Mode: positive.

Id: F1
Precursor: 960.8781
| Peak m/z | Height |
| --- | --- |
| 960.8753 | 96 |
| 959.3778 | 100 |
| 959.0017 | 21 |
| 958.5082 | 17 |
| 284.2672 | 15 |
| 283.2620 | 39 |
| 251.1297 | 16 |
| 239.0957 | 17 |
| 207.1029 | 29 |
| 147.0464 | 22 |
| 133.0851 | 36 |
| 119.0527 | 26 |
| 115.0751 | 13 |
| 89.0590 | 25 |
Fragments with one fitting formula: 89.0590 C4H9O2+.

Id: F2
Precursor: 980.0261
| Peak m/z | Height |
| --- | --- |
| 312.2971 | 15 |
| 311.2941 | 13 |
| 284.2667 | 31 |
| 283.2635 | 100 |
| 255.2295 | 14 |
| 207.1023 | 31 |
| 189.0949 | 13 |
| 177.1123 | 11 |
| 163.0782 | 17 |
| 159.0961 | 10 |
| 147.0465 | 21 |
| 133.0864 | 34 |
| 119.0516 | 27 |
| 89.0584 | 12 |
Unknown.

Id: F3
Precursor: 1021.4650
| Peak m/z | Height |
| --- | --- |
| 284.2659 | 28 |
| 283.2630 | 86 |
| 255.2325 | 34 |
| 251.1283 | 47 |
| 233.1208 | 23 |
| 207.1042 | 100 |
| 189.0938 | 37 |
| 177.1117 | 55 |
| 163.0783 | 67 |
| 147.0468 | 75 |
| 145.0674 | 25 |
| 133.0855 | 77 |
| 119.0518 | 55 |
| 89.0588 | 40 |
Fragments with one fitting formula: 89.0588 C4H9O2+.

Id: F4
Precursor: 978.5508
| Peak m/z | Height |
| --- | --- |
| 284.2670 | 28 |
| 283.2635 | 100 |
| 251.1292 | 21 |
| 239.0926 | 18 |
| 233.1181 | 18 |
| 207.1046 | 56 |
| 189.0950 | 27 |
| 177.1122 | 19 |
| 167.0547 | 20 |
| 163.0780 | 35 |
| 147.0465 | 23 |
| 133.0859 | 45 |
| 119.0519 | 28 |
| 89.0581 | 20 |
No annotation.

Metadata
Organism: Homo sapiens
Acquired on: maXis
Run details: treatment: immunosuppressant therapy after organ transplant; side: Right; material: axilla skin swab; extract: methanol 100%; time: lab visit; clinical group: transplant recipients, chronic illness; method: reverse phase C18, ESI positive, maXis Impact HD
Project: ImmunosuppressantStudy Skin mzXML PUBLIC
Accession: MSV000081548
